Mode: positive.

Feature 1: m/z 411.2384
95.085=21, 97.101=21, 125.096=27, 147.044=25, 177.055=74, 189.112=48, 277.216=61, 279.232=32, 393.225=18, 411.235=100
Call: Tentative formulas, best first: C23H31N4O3+, score 0.57. If right, neutral C23H30N4O3, [M+H]+. Assuming C23H31N4O3+: fragment formulas: 177.055 C10H9O3+, 147.044 C9H7O2+, 125.096 C8H13O+, 97.101 C7H13+, 95.085 C7H11+. Elutes at 3.2 min.

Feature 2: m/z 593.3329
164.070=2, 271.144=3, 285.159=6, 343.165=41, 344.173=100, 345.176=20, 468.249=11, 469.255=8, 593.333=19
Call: C33H45N4O6+; most likely C33H44N4O6 as [M+H]+. No structure assigned. Likely class: Tetrapyrroles and derivatives. Elutes at 3.2 min.
Assigned peaks: 285.159 = C17H21N2O2+; 343.165 = C19H23N2O4+; 344.173 = C19H24N2O4+•; 468.249 = C26H34N3O5+; 593.333 = precursor
Ranked candidates for C33H44N4O6 [M+H]+: CCC1=C(C)C(Cc2[nH]c(C=C3N=C(CC4NC(=O)C(C)C4CC)C(C)=C3CCC(=O)O)c(CCC(=O)O)c2C)NC1=O (in silico) 0.16; not listed 0.84

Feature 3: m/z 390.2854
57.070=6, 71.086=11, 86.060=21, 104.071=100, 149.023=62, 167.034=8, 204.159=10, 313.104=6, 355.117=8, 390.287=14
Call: Low-mass fragments fit 104.071 C4H10NO2+, 86.060 C4H8NO+, 71.086 C5H11+, 57.070 C4H9+. Elutes at 3.2 min.

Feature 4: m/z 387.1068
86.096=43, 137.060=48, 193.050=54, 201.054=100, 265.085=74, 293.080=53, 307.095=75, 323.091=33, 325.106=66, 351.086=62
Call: Losses from the precursor: 2 H2O to 351.086, CH2O2 + H2O to 323.091. Low-mass fragments fit 86.096 C5H12N+. Commonly read as 86.096 (leucine or isoleucine immonium), though other structures fit. Elutes at 3.3 min.

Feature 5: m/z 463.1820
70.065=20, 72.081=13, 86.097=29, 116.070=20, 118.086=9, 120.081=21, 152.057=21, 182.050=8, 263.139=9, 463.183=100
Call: [M+Na]+ of C24H28N2O6, probably Diferuloyl putrescine, COc1cc(C=CC(=O)NCCCCNC(=O)C=Cc2ccc(O)c(OC)c2)ccc1O. Likely class: Cinnamic acids and derivatives. Another ion of the same compound would help confirm this. Elutes at 3.3 min.
Assigned peaks: 70.065 = C4H8N+; 72.081 = C4H10N+; 86.097 = C5H12N+; 116.070 = C5H10NO2+; 118.086 = C5H12NO2+; 120.081 = C8H10N+; 463.183 = precursor

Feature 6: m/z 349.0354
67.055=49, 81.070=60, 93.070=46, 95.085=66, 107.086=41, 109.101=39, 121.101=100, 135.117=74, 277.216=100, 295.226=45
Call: Low-mass fragments fit 135.117 C10H15+, 121.101 C9H13+, 109.101 C8H13+, 107.086 C8H11+, 95.085 C7H11+, 93.070 C7H9+, 81.070 C6H9+, 67.055 C5H7+. Elutes at 3.1 min.

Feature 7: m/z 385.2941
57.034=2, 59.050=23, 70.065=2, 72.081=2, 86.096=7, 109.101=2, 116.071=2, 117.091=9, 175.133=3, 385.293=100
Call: Low-mass fragments fit 116.071 C5H10NO2+, 109.101 C8H13+, 86.096 C5H12N+, 72.081 C4H10N+, 70.065 C4H8N+, 59.050 C3H7O+, 57.034 C3H5O+. Commonly read as 86.096 (leucine or isoleucine immonium), though other structures fit. Elutes at 3.3 min.

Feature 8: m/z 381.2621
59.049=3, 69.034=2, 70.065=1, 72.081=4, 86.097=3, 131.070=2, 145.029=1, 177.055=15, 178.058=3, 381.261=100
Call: Low-mass fragments fit 86.097 C5H12N+, 72.081 C4H10N+, 70.065 C4H8N+, 59.049 C3H7O+. Commonly read as 86.097 (leucine or isoleucine immonium), though other structures fit. Elutes at 3.2 min.

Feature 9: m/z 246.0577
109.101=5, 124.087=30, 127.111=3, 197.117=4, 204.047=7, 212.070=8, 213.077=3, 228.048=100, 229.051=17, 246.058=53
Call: C13H12NO2S+; most likely C13H11NO2S as [M+H]+. No structure assigned. This scan alone may not settle the call. Elutes at 3.3 min.
Assigned peaks: 204.047 = C11H10NOS+; 212.070 = C13H10NO2+; 228.048 = C13H10NOS+; 246.058 = precursor

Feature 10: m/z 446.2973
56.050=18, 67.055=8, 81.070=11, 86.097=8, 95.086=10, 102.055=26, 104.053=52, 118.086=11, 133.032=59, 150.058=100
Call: Low-mass fragments fit 118.086 C5H12NO2+, 102.055 C4H8NO2+, 95.086 C7H11+, 86.097 C5H12N+, 81.070 C6H9+, 67.055 C5H7+, 56.050 C3H6N+. Elutes at 3.3 min.

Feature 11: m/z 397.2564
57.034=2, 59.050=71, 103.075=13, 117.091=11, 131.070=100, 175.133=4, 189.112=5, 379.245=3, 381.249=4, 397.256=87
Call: C20H38NaO6+; most likely C20H38O6 as [M+Na]+. No structure assigned. Another ion of the same compound would help confirm this. Elutes at 3.3 min.
Assigned peaks: 59.050 = C3H7O+; 103.075 = C5H11O2+; 117.091 = C6H13O2+; 131.070 = C6H11O3+; 175.133 = C9H19O3+; 189.112 = C9H17O4+; 397.256 = precursor

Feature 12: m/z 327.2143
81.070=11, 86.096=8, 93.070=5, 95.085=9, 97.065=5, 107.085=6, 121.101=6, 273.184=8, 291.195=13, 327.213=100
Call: Losses from the precursor: 2 H2O to 291.195, 3 H2O to 273.184. Low-mass fragments fit 121.101 C9H13+, 107.085 C8H11+, 95.085 C7H11+, 93.070 C7H9+, 86.096 C5H12N+, 81.070 C6H9+. Commonly read as 86.096 (leucine or isoleucine immonium), though other structures fit. Elutes at 3.3 min.

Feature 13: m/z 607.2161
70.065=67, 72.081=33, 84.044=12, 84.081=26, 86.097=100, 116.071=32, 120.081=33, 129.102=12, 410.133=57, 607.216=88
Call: Low-mass fragments fit 120.081 C8H10N+, 116.071 C5H10NO2+, 86.097 C5H12N+, 84.081 C5H10N+, 84.044 C4H6NO+, 72.081 C4H10N+, 70.065 C4H8N+. Commonly read as 120.081 (phenylalanine immonium), 86.097 (leucine or isoleucine immonium), 84.081 (lysine or pipecolate immonium), though other structures fit. Elutes at 3.3 min.

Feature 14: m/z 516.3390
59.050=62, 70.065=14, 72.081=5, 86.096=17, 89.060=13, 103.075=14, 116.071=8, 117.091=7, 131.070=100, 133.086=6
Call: Tentative formulas, best first: C23H50NO11+, score 0.12. Low-mass fragments fit 116.071 C5H10NO2+, 89.060 C4H9O2+, 86.096 C5H12N+, 72.081 C4H10N+, 70.065 C4H8N+, 59.050 C3H7O+. Commonly read as 86.096 (leucine or isoleucine immonium), though other structures fit. Elutes at 3.3 min.

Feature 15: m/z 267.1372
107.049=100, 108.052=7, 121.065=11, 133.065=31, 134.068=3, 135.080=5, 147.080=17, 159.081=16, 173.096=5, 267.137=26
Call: C18H19O2+; most likely C18H18O2 as [M+H]+. No structure assigned. Elutes at 3.1 min.
Assigned peaks: 107.049 = C7H7O+; 121.065 = C8H9O+; 133.065 = C9H9O+; 135.080 = C9H11O+; 147.080 = C10H11O+; 159.081 = C11H11O+; 173.096 = C12H13O+; 267.137 = precursor
Ranked candidates for C18H18O2 [M+H]+: 4b,5,6,10b,11,12-hexahydrochrysene-2,8-diol, Oc1ccc2c(c1)CCC1c3ccc(O)cc3CCC21 0.08; Oc1ccc2c(c1)CCC1(C2)Cc2ccc(O)cc2C1 0.05; Oc1ccc2c(c1)CC1(CC2)Cc2ccc(O)cc2C1 0.04; not listed 0.83

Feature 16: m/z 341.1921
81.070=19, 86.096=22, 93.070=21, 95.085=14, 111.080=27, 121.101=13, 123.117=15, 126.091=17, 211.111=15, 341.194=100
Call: Tentative formulas, best first: C13H29N2O8+, score 0.15. Low-mass fragments fit 123.117 C9H15+, 121.101 C9H13+, 95.085 C7H11+, 93.070 C7H9+, 86.096 C5H12N+, 81.070 C6H9+. Commonly read as 86.096 (leucine or isoleucine immonium), though other structures fit. Elutes at 3.2 min.

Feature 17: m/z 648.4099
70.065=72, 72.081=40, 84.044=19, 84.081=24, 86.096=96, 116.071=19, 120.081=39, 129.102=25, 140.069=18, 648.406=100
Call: Low-mass fragments fit 120.081 C8H10N+, 116.071 C5H10NO2+, 86.096 C5H12N+, 84.081 C5H10N+, 84.044 C4H6NO+, 72.081 C4H10N+, 70.065 C4H8N+. Commonly read as 120.081 (phenylalanine immonium), 86.096 (leucine or isoleucine immonium), 84.081 (lysine or pipecolate immonium), though other structures fit. Elutes at 3.3 min.

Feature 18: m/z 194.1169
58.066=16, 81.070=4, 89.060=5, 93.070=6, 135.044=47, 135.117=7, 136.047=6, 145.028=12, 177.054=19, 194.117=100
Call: Tentative composition C11H16NO2+. Elutes at 3.3 min.
Assigned peaks: 58.066 = C3H8N+; 81.070 = C6H9+; 93.070 = C7H9+; 135.044 = C8H7O2+; 135.117 = C10H15+; 194.117 = precursor
Ranked candidates for C11H16NO2 [M]+: (4-carboxyphenyl)methyl-trimethylazanium, C[N+](C)(C)Cc1ccc(C(=O)O)cc1 0.16; not listed 0.84

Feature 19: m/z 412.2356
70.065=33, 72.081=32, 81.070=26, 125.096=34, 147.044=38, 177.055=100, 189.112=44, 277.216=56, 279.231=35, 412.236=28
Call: Low-mass fragments fit 81.070 C6H9+, 72.081 C4H10N+, 70.065 C4H8N+. Commonly read as 70.065 (proline immonium), though other structures fit. Elutes at 3.2 min.

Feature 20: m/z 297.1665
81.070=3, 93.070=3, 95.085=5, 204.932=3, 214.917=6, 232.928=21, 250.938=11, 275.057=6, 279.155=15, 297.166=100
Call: C14H26NaO5+; most likely C14H26O5 as [M+Na]+. No structure assigned. Elutes at 3.2 min.

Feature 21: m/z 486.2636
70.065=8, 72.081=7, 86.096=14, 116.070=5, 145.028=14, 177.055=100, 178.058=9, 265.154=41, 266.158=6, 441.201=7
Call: Low-mass fragments fit 86.096 C5H12N+, 72.081 C4H10N+, 70.065 C4H8N+. Elutes at 3.1 min.

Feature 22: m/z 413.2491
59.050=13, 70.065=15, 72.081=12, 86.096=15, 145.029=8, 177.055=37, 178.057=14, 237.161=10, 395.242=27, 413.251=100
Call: Low-mass fragments fit 86.096 C5H12N+, 72.081 C4H10N+, 70.065 C4H8N+, 59.050 C3H7O+. Commonly read as 86.096 (leucine or isoleucine immonium), 70.065 (proline immonium), though other structures fit. Elutes at 3.1 min.

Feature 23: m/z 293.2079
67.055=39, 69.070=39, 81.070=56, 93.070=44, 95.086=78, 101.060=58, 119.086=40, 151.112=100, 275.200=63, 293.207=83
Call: Low-mass fragments fit 95.086 C7H11+, 93.070 C7H9+, 81.070 C6H9+, 69.070 C5H9+, 67.055 C5H7+. Elutes at 3.2 min.

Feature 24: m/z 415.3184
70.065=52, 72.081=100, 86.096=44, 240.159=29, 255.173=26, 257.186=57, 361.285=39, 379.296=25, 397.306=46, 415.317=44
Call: C22H43N2O5+; most likely C22H42N2O5 as [M+H]+. No structure assigned. Elutes at 3.2 min.
Assigned peaks: 70.065 = C4H8N+; 72.081 = C4H10N+; 86.096 = C5H12N+; 240.159 = C13H22NO3+; 257.186 = C13H25N2O3+; 361.285 = C22H37N2O2+; 379.296 = C22H39N2O3+; 397.306 = C22H41N2O4+; 415.317 = precursor

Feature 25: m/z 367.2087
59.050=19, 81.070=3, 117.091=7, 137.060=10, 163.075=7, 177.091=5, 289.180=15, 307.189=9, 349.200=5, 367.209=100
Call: C18H32NaO6+; most likely C18H32O6 as [M+Na]+. No structure assigned. This scan alone may not settle the call. Elutes at 3.3 min.
Assigned peaks: 59.050 = C3H7O+; 81.070 = C6H9+; 117.091 = C6H13O2+; 137.060 = C8H9O2+; 163.075 = C10H11O2+; 177.091 = C11H13O2+; 289.180 = C18H25O3+; 307.189 = C16H28NaO4+; 349.200 = C18H30NaO5+; 367.209 = precursor

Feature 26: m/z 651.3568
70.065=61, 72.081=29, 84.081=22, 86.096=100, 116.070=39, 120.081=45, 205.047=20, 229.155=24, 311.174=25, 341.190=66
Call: Tentative composition C32H51N4O10+. This scan alone may not settle the call. Elutes at 3.2 min.
Assigned peaks: 70.065 = C4H8N+; 72.081 = C4H10N+; 84.081 = C5H10N+; 86.096 = C5H12N+; 116.070 = C5H10NO2+; 120.081 = C8H10N+; 205.047 = C9H7N3O3+•; 229.155 = C11H21N2O3+; 311.174 = C19H23N2O2+

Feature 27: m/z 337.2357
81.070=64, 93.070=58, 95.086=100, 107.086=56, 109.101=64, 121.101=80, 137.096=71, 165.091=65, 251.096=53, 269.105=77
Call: Low-mass fragments fit 121.101 C9H13+, 109.101 C8H13+, 107.086 C8H11+, 95.086 C7H11+, 93.070 C7H9+, 81.070 C6H9+. Elutes at 3.3 min.

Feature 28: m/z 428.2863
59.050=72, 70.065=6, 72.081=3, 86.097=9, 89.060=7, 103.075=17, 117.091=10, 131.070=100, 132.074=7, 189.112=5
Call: C19H42NO9+; most likely C19H38O9 as [M+NH4]+. No structure assigned. Elutes at 3.2 min.
Assigned peaks: 59.050 = C3H7O+; 89.060 = C4H9O2+; 103.075 = C5H11O2+; 117.091 = C6H13O2+; 131.070 = C6H11O3+; 189.112 = C9H17O4+

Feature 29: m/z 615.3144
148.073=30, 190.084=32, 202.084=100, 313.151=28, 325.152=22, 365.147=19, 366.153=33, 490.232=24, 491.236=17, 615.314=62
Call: [M+Na]+ of C33H44N4O6; best candidate, uncertain: Urobilinogen, CCC1=C(C)C(Cc2[nH]c(Cc3[nH]c(CC4NC(=O)C(C)=C4CC)c(C)c3CCC(=O)O)c(CCC(=O)O)c2C)NC1=O. Likely class: Tetrapyrroles and derivatives. Elutes at 3.2 min.
Assigned peaks: 148.073 = C7H11NNaO+; 190.084 = C9H13NNaO2+; 202.084 = C10H13NNaO2+; 491.236 = C26H34N3NaO5+•; 615.314 = precursor
Ranked candidates for C33H44N4O6 [M+Na]+: Urobilinogen, CCC1=C(C)C(Cc2[nH]c(Cc3[nH]c(CC4NC(=O)C(C)=C4CC)c(C)c3CCC(=O)O)c(CCC(=O)O)c2C)NC1=O 0.64; CCC1=C(C)C(Cc2[nH]c(Cc3[nH]c(CC4NC(=O)C(CC)=C4C)c(C)c3CCC(=O)O)c(CCC(=O)O)c2C)NC1=O 0.04; not listed 0.32

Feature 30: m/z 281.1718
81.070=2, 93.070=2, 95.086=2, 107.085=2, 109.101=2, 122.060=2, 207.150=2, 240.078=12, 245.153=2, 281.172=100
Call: Tentative composition C14H26NaO4+. The call may need more than this one scan. Elutes at 3.2 min.
Assigned peaks: 81.070 = C6H9+; 93.070 = C7H9+; 95.086 = C7H11+; 107.085 = C8H11+; 109.101 = C8H13+; 281.172 = precursor

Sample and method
Sample origin: Mus musculus
Acquired on: Q Exactive
Strain: C57BL/6N
Material: feces
Method: C18 UHPLC, Q Exactive, positive mode
Data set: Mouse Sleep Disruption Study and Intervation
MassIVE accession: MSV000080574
